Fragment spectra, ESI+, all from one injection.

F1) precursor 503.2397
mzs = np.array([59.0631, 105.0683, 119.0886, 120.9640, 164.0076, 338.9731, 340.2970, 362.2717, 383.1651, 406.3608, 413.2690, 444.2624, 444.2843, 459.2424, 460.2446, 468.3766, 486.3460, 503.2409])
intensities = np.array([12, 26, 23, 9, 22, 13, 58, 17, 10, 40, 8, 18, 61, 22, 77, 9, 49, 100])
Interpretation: Best ion formula, uncertain: C22H41NaO9P+. Another ion of the same compound would help confirm this. It comes off at 1.7 min.

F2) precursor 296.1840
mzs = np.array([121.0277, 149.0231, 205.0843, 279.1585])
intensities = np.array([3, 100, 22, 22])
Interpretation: Tentatively Dibutyl phthalate, CCCCOC(=O)c1ccccc1C(=O)OCCCC or a related isomer (C16H22O4, [M+NH4]+). (p = 0.53). It comes off at 1.8 min.
Peak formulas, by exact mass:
- 279.1585 C16H23O4+ loss of NH3
- 149.0231 C8H5O3+
Ranked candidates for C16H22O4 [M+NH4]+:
- Dibutyl phthalate, CCCCOC(=O)c1ccccc1C(=O)OCCCC, p=53%
- Diisobutyl phthalate, CC(C)COC(=O)c1ccccc1C(=O)OCC(C)C, p=3%
- something else, p=44%

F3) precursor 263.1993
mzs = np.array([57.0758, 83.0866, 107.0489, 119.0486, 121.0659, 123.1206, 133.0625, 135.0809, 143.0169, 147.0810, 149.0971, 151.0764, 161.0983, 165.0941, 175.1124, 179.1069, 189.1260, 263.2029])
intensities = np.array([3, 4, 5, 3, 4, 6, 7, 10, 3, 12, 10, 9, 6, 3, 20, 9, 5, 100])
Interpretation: Candidate ion formulas, none certain: C17H27O2+ (score 0.68, explains 44%). Assuming C17H27O2+: main product ions: 179.1069 C11H15O2+, 175.1124 C12H15O+, 149.0971 C10H13O+, 147.0810 C10H11O+, 135.0809 C9H11O+, 119.0486 C8H7O+, 107.0489 C7H7O+. It comes off at 1.8 min.

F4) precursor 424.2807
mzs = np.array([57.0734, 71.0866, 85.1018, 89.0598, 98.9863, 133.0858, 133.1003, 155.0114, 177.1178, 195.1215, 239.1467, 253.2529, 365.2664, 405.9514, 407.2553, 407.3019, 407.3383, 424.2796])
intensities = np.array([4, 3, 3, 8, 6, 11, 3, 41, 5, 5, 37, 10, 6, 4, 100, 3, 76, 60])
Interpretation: Precursor loses NH3 to 407.2553. Low-mass fragments fit 89.0598 C4H9O2+. It comes off at 1.7 min.

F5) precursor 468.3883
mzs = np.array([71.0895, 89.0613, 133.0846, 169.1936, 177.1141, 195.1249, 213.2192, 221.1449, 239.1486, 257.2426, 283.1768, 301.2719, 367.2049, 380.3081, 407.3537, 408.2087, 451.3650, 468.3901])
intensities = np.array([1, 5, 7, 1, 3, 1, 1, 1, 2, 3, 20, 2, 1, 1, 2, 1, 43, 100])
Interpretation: Best ion formula, uncertain: C24H54NO7+. This scan alone may not settle the call. (p = 0.64). It comes off at 1.7 min.
Peak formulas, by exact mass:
- 468.3901 C24H54NO7+ (precursor)
- 451.3650 C24H51O7+ loss of NH3
- 283.1768 C12H27O7+
- 239.1486 C10H23O6+
Ranked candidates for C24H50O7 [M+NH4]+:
- Hexaethylene glycol monododecyl ether, CCCCCCCCCCCCOCCOCCOCCOCCOCCOCCO, p=37%
- something else, p=63%

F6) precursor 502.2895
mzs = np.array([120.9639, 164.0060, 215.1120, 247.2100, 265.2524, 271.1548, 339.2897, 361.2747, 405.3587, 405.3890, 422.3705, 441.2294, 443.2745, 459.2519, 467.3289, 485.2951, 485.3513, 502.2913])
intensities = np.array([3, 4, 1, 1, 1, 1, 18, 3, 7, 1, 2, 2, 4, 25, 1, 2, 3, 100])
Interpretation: Best ion formula, uncertain: C23H46NNaO7P+. This scan alone may not settle the call. It comes off at 1.7 min.

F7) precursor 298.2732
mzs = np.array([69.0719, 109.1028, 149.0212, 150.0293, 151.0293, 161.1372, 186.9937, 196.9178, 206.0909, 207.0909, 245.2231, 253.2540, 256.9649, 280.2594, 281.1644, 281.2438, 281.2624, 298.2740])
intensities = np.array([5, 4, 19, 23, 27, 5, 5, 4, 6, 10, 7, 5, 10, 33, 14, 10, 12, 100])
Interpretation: Best ion formula, uncertain: C18H36NO2+. It comes off at 1.8 min.

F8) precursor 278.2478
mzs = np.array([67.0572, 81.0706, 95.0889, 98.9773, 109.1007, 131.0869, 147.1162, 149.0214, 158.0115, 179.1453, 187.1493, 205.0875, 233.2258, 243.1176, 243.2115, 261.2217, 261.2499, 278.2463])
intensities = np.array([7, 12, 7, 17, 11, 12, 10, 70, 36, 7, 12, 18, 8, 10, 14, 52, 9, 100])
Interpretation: The ion is C18H32NO+. Another ion of the same compound would help confirm this. It comes off at 1.9 min.

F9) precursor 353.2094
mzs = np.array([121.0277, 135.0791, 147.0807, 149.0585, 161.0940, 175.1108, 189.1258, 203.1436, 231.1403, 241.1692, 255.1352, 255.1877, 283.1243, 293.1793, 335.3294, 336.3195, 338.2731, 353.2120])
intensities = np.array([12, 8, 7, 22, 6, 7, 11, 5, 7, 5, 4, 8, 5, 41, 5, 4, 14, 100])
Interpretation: Best ion formula, uncertain: C23H29O3+. This scan alone may not settle the call. It comes off at 1.7 min.

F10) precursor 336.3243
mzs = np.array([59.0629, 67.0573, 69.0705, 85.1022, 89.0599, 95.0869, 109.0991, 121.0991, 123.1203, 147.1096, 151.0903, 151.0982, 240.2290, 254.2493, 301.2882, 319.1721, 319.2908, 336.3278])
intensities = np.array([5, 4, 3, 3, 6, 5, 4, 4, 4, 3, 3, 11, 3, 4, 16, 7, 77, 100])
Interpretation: Best ion formula, uncertain: C22H42NO+. It comes off at 1.9 min.

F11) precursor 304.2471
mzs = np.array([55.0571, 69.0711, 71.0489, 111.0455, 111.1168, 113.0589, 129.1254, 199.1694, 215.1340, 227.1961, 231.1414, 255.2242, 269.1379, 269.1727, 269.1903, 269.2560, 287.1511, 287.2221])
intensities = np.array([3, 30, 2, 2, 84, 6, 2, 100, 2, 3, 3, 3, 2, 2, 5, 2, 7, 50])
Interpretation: Candidate ion formulas, none certain: C16H34NO4+ (score 0.75, explains 51%). Top candidate: [M+NH4]+ of C16H30O4. Assuming C16H34NO4+: fragments: 287.2221 C16H31O4+, 199.1694 C12H23O2+, 113.0589 C6H9O2+, 111.1168 C8H15+. It comes off at 1.7 min.

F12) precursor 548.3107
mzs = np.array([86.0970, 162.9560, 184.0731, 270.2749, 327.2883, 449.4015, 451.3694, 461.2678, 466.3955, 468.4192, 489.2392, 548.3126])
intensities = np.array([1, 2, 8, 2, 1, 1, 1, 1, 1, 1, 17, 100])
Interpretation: Precursor loses C3H9N to 489.2392. Candidate ion formulas, none certain: C25H52KNO7P+ (score 0.27, explains 69%). It comes off at 1.8 min.

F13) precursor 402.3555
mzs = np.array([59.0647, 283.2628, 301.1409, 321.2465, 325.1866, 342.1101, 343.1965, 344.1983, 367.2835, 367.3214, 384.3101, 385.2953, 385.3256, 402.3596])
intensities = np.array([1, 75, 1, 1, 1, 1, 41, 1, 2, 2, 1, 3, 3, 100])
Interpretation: Best ion formula, uncertain: C23H48NO4+. This scan alone may not settle the call. (p = 0.84). It comes off at 1.8 min.
Peak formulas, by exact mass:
- 402.3596 C23H48NO4+ (precursor)
- 283.2628 C18H35O2+

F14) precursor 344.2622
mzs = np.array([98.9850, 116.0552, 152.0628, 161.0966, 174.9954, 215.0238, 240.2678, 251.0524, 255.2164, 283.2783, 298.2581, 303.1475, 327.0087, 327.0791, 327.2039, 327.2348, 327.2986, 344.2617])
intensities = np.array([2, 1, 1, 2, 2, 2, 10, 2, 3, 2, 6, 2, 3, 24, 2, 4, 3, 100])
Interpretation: C19H38NO2S+; most likely C19H37NO2S as [M+H]+. No structure assigned. It comes off at 1.8 min.

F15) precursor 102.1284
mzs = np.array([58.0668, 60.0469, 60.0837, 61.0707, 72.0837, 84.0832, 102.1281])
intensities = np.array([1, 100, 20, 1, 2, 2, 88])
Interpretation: Best ion formula, uncertain: C6H16N+. It comes off at 2.2 min.

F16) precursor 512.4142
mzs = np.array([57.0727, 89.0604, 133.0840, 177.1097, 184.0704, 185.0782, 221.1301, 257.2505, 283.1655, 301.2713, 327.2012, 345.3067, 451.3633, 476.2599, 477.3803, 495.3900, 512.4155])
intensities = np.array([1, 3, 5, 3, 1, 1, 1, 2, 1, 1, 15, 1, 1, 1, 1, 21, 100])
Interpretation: Best ion formula, uncertain: C26H58NO8+. This scan alone may not settle the call. (p = 0.76). It comes off at 1.7 min.
Peak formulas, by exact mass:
- 512.4155 C26H58NO8+ (precursor)
- 495.3900 C26H55O8+ loss of NH3
- 451.3633 C24H51O7+ loss of C2H7NO
- 327.2012 C14H31O8+
- 89.0604 C4H9O2+
Ranked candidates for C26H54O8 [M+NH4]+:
- Dodecylheptaglycol, CCCCCCCCCCCCOCCOCCOCCOCCOCCOCCOCCO, p=11%
- CCCCCCCCCCC(C)OCCOCCOCCOCCOCCOCCOCCO (in silico), p=3%
- something else, p=86%

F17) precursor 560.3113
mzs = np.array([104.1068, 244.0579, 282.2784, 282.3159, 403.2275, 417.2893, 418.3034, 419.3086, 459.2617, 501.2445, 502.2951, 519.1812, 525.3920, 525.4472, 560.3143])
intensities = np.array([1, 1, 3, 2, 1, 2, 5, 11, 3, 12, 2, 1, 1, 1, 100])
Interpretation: Best ion formula, uncertain: C26H52KNO7P+. This scan alone may not settle the call. (p = 0.65). It comes off at 1.9 min.
Peak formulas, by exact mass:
- 560.3143 C26H52KNO7P+ (precursor)
- 459.2617 C22H45KO5P+
- 417.2893 C21H47KO3P+
- 282.3159 C19H40N+
- 282.2784 C18H36NO+
- 104.1068 C5H14NO+

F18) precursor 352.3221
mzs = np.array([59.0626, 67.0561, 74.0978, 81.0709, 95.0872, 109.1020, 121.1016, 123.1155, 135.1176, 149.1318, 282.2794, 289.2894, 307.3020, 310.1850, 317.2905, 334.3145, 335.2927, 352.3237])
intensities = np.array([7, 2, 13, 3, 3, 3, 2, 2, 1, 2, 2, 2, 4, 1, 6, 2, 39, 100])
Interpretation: The ion is C22H42NO2+. This scan alone may not settle the call. (p = 0.98). It comes off at 2.2 min.
Peak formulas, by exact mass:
- 352.3237 C22H42NO2+ (precursor)
- 335.2927 C22H39O2+ loss of NH3
- 289.2894 C21H37+ loss of CH5NO2
- 282.2794 C18H36NO+ loss of C4H6O
- 149.1318 C11H17+
- 121.1016 C9H13+
- 109.1020 C8H13+
- 81.0709 C6H9+

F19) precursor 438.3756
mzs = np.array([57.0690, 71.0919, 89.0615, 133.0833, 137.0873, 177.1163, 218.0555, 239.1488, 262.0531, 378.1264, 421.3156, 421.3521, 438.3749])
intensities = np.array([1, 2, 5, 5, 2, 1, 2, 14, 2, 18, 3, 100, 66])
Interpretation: Candidate ion formulas, none certain: C27H52NOS+ (score 0.09, explains 35%). It comes off at 1.7 min.

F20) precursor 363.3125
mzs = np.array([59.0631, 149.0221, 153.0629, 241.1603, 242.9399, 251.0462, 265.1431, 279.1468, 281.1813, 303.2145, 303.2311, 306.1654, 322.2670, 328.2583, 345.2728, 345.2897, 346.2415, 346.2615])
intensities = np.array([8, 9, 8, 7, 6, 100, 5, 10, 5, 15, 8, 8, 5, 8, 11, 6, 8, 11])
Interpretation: Best ion formula, uncertain: C20H43O5+. This scan alone may not settle the call. It comes off at 1.8 min.

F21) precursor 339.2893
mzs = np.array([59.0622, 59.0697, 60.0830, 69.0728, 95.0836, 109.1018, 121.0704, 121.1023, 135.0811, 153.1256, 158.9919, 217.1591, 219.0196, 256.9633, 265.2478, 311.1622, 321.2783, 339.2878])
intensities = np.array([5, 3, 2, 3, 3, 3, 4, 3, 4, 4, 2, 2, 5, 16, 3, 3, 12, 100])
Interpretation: Best ion formula, uncertain: C21H39O3+. It comes off at 1.7 min.

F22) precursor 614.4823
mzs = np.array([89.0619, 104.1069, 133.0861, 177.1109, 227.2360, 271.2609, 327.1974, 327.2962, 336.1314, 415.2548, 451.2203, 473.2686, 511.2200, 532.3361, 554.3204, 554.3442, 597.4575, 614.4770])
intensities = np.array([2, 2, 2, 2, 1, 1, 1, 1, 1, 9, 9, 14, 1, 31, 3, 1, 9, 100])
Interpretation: Precursor loses NH3 to 597.4575. Low-mass fragments fit 104.1069 C5H14NO+. It comes off at 2.0 min.

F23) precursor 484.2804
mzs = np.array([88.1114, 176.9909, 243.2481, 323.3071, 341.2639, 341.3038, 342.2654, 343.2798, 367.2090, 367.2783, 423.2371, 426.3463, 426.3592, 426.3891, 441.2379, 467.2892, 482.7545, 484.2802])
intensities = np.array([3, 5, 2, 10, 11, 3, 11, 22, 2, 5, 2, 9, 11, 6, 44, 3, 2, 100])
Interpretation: The ion is C23H44NNaO6P+. This scan alone may not settle the call. It comes off at 1.7 min.

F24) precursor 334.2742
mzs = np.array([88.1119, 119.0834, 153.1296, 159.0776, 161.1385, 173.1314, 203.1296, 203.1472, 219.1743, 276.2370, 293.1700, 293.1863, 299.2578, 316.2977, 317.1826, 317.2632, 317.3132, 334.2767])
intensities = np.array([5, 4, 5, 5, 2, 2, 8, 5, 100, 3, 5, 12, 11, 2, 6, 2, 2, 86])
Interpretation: Low-mass fragments fit 88.1119 C5H14N+. Candidate ion formulas, none certain: C21H36NO2+ (score 0.38, explains 34%). It comes off at 1.7 min.

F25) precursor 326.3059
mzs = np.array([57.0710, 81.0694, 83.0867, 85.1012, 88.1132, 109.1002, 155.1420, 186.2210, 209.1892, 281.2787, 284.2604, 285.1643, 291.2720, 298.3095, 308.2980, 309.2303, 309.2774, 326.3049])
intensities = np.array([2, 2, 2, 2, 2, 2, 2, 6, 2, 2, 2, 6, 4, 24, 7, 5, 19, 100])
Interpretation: C20H40NO2+; most likely C20H39NO2 as [M+H]+. No structure assigned. (p = 0.71). It comes off at 1.8 min.
Peak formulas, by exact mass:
- 326.3049 C20H40NO2+ (precursor)
- 309.2774 C20H37O2+ loss of NH3
- 298.3095 C19H40NO+ loss of CO
- 209.1892 C14H25O+
- 186.2210 C12H28N+
- 155.1420 C10H19O+
- 109.1002 C8H13+
- 85.1012 C6H13+
- 81.0694 C6H9+

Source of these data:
Organism: Mus musculus
Sample metadata: material: dorsal root ganglia; treatment: high-fat diet; time: 24 weeks of age; strain: C57BL/6
Title: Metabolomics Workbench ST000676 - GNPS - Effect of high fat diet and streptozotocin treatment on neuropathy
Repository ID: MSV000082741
